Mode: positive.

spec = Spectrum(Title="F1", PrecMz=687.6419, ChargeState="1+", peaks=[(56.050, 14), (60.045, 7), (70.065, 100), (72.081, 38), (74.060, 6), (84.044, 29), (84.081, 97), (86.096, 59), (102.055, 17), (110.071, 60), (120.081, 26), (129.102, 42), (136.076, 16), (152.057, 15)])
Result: Low-mass fragments fit 136.076 C8H10NO+, 129.102 C6H13N2O+, 120.081 C8H10N+, 110.071 C5H8N3+, 102.055 C4H8NO2+, 86.096 C5H12N+, 84.081 C5H10N+, 84.044 C4H6NO+, 74.060 C3H8NO+, 72.081 C4H10N+, 70.065 C4H8N+, 60.045 C2H6NO+, 56.050 C3H6N+. Commonly read as 136.076 (tyrosine immonium), 120.081 (phenylalanine immonium), 110.071 (histidine immonium), though other structures fit. RT 370 s.

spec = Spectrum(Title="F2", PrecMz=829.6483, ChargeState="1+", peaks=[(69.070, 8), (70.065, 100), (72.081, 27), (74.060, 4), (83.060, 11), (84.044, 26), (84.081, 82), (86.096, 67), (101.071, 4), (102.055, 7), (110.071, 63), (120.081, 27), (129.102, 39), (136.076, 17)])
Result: Low-mass fragments fit 136.076 C8H10NO+, 129.102 C6H13N2O+, 120.081 C8H10N+, 110.071 C5H8N3+, 102.055 C4H8NO2+, 86.096 C5H12N+, 84.081 C5H10N+, 84.044 C4H6NO+, 83.060 C4H7N2+, 72.081 C4H10N+, 70.065 C4H8N+, 69.070 C5H9+. Commonly read as 136.076 (tyrosine immonium), 120.081 (phenylalanine immonium), 110.071 (histidine immonium), though other structures fit. RT 374 s.

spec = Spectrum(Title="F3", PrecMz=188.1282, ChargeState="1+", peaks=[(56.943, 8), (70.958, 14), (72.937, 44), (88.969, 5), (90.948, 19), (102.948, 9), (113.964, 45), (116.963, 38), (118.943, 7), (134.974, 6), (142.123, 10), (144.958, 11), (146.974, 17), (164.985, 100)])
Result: Tentative composition C9H18NO3+. Some main peaks are unassigned, so the spectrum may be mixed. RT 377 s.

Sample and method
Organism: Mus musculus
Instrument: Q Exactive
Preparation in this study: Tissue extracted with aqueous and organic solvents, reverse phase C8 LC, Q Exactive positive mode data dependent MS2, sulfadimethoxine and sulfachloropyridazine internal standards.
Sample metadata: time: 89 days post infection; treatment: Trypanosoma cruzi infection; health: Chagas disease; distance from anus: 10 cm; material: small intestine tissue; setting: ileum; method: C8 reverse phase, positive mode, Q Exactive ddMS2
Study: Mice GIMap Small-Intestine Positive
